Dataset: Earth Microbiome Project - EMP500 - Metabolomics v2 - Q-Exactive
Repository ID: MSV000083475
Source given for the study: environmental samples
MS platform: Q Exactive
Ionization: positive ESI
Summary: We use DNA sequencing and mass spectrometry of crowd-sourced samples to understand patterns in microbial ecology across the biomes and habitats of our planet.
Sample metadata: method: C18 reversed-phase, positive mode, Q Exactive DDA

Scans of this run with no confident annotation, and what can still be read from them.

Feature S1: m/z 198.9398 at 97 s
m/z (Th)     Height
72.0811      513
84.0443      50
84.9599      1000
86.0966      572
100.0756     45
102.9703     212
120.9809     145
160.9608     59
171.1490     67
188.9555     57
Reads as calcium adduct ion (CaC2H2NO6Na+). Confidence 0.55.

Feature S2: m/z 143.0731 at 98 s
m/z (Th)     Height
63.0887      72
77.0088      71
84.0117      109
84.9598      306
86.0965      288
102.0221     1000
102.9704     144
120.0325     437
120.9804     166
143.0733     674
No confident match or formula.

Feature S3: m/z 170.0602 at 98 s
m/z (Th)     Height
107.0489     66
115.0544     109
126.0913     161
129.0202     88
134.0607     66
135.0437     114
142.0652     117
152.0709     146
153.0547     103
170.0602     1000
Best ion formula, uncertain: C11H8NO+.

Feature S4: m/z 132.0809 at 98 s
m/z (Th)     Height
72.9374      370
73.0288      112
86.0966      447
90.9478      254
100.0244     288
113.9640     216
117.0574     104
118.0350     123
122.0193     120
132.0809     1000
Best ion formula, uncertain: C9H10N+. Much of the strong signal is not assigned to this ion.

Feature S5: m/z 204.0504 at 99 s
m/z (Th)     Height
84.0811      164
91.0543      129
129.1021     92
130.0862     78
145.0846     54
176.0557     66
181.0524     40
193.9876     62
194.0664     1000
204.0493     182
No confident match or formula.

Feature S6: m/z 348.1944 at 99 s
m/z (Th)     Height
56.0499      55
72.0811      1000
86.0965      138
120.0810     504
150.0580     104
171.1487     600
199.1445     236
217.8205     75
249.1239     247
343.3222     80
Tentatively Val-Val-Met, CSCCC(NC(=O)C(NC(=O)C(N)C(C)C)C(C)C)C(=O)O or a related isomer (C15H29N3O4S, [M+H]+). Confidence 0.53.
Structure candidates for C15H29N3O4S [M+H]+, most likely first: 0.53 Val-Val-Met, CSCCC(NC(=O)C(NC(=O)C(N)C(C)C)C(C)C)C(=O)O; 0.47 something else
Peak assignments: 56.0499: C3H6N+; 72.0811: C4H10N+; 86.0965: C5H12N+; 120.0810: C8H10N+; 150.0580: C5H12NO2S+; 171.1487: C9H19N2O+; 199.1445: C10H19N2O2+

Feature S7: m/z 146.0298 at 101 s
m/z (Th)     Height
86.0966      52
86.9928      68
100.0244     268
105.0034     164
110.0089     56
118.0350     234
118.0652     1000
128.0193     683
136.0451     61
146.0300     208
Reads as magnesium adduct ion (MgC3H8NO4+). This scan alone may not settle the call. Confidence 0.94.

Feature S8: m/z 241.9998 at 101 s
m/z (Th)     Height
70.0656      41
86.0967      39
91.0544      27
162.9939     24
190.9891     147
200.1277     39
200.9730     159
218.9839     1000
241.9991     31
Likely inorganic or metal-containing ion. Confidence 0.80.
